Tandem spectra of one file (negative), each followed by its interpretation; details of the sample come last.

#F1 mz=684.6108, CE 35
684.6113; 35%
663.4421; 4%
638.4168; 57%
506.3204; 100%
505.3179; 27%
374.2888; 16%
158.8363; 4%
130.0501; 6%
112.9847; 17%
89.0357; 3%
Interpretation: Best ion formula, uncertain: C41H82NO6-. A better scan would help confirm this. Some main peaks are unassigned, so the spectrum may be mixed. The spectrum may be mixed. RT = 9.1 min

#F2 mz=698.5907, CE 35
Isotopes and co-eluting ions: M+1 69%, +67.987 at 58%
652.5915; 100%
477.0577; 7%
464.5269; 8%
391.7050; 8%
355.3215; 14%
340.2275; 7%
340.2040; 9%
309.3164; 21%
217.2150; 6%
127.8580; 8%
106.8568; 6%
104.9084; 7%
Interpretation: Composition C41H80NO7-; not identified further. A better scan would help confirm this. RT = 9.0 min.
Peak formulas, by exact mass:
217.2150 C13H29O2-
309.3164 C21H41O-
340.2275 C22H30NO2-
355.3215 C22H43O3-
652.5915 C40H78NO5- (CH2O2 lost)

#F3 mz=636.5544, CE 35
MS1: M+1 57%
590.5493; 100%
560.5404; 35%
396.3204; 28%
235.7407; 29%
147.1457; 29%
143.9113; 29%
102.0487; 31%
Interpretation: Best ion formula, uncertain: C39H74NO5-. RT = 9.1 min.
Peak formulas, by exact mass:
560.5404 C37H70NO2- (C2H4O3 lost)
590.5493 C38H72NO3- (CH2O2 lost)

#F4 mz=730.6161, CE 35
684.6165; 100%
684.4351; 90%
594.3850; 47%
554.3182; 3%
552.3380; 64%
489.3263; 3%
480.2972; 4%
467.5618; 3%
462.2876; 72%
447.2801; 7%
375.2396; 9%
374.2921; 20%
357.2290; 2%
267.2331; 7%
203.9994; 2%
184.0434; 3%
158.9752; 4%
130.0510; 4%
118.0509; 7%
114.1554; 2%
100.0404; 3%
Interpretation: Best ion formula, uncertain: C42H84NO8-. Another ion of the same compound would help confirm this. Some main peaks are unassigned, so the spectrum may be mixed. The spectrum may be mixed. RT = 9.0 min

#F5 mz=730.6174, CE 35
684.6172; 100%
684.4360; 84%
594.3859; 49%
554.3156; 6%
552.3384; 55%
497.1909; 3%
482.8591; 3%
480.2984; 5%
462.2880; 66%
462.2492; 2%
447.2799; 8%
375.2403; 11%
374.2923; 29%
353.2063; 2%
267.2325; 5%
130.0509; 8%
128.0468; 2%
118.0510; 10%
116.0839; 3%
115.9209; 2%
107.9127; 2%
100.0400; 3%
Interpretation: Best ion formula, uncertain: C42H84NO8-. Another ion of the same compound would help confirm this. Some main peaks are unassigned, so the spectrum may be mixed. The spectrum may be mixed. RT = 9.1 min

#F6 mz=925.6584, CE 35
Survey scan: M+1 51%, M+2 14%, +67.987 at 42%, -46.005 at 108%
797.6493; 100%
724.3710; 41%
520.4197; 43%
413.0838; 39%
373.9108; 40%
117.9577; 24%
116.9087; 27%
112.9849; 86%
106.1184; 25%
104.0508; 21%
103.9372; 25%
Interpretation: Best ion formula, uncertain: C49H95N2NaO10P-. Another ion of the same compound would help confirm this. RT = 9.0 min.
Peak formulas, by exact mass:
104.0508 C7H6N-
112.9849 C2H2NaO4-

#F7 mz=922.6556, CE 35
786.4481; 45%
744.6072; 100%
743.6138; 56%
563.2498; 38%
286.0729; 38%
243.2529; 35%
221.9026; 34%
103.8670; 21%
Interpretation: Tentatively the lipid PE 46:5 (C51H92NO8P, [M+HCOO]-). A better scan would help confirm this. The spectrum may be mixed. RT = 9.1 min.
Peak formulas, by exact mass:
286.0729 C15H12NO5-

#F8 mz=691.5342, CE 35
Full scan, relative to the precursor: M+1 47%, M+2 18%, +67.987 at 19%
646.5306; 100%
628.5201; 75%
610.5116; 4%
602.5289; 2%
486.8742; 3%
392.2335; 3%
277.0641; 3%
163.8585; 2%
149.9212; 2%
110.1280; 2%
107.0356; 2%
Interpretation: Likely inorganic or metal-containing ion. A better scan would help confirm this. RT = 9.1 min

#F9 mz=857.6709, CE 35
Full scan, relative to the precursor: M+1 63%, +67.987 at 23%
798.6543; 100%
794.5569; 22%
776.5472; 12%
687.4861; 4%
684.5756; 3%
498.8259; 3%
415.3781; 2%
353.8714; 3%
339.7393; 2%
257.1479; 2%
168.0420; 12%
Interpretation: Probably SM 41:2;O2, C46H91N2O6P, as [M+CH3COO]-. RT = 9.1 min.
Peak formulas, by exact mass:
168.0420 C4H11NO4P-

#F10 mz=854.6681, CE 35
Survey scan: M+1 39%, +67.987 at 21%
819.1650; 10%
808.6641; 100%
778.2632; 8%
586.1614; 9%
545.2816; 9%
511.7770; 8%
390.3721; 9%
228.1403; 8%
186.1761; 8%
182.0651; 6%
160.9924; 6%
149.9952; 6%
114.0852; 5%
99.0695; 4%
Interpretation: Best ion formula, uncertain: C49H92NO10-. A better scan would help confirm this. RT = 9.1 min.
Peak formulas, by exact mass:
160.9924 CH5O9-
182.0651 C5H12NO6-
228.1403 C15H18NO-
390.3721 C26H48NO-
808.6641 C48H90NO8- (CH2O2 lost)

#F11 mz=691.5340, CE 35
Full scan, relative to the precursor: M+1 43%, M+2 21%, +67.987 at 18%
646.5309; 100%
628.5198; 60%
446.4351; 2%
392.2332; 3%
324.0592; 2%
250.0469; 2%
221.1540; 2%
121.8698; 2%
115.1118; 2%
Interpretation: Likely inorganic or metal-containing ion. A better scan would help confirm this. RT = 9.1 min

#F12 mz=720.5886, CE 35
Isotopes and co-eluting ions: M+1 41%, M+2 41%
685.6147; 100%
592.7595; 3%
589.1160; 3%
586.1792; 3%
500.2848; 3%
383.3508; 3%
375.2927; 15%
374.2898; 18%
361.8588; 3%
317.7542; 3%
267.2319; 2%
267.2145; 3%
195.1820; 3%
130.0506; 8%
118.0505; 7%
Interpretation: Best ion formula, uncertain: C41H83ClNO6-. Another ion of the same compound would help confirm this. RT = 9.1 min.
Peak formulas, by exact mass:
118.0505 C4H8NO3-
130.0506 C5H8NO3-
374.2898 C20H40NO5-

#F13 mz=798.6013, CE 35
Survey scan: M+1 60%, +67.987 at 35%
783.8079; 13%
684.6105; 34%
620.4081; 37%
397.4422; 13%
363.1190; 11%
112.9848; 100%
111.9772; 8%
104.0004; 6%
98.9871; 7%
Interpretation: Best ion formula, uncertain: C43H83F3NO8-. Another ion of the same compound would help confirm this. RT = 9.1 min.
Peak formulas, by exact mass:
98.9871 C4FO2-
112.9848 C2F3O2-
397.4422 C27H57O-

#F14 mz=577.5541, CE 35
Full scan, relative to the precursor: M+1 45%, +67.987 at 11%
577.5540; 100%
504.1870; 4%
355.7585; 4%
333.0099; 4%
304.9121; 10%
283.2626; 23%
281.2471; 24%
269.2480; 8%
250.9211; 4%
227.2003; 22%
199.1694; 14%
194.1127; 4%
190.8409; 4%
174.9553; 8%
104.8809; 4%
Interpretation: Tentative formulas, best first: C38H73O3- 0.68. The first would be C38H74O3 as [M-H]-. Under C38H73O3-: fragment formulas: 283.2626 C18H35O2-, 281.2471 C18H33O2-, 269.2480 C17H33O2-, 227.2003 C14H27O2-, 199.1694 C12H23O2-. RT = 9.1 min

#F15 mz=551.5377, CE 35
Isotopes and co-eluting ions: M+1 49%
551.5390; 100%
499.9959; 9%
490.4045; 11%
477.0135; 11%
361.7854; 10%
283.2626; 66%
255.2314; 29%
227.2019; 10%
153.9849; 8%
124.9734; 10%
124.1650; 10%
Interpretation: Tentative formulas, best first: C36H71O3- 0.55. The first would be C36H72O3 as [M-H]-. Under C36H71O3-: peaks explained: 283.2626 C18H35O2-, 255.2314 C16H31O2-, 227.2019 C14H27O2-. RT = 9.0 min

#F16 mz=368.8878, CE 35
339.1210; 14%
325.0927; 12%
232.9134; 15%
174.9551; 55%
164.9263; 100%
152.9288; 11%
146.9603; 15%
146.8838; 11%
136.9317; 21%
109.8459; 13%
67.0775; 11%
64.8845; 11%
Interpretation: Likely inorganic or metal-containing ion. The spectrum may be mixed. RT = 9.2 min

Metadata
Organism or sample type: Homo sapiens
Acquired on: Obitrap ID-X Tribrid
Method: HILIC, negative ESI, metabolomics
Clinical group: deceased body donor
Decomposition stage: Skeletonised
Material: tibial bone
Time: 219 days post-mortem
Dataset: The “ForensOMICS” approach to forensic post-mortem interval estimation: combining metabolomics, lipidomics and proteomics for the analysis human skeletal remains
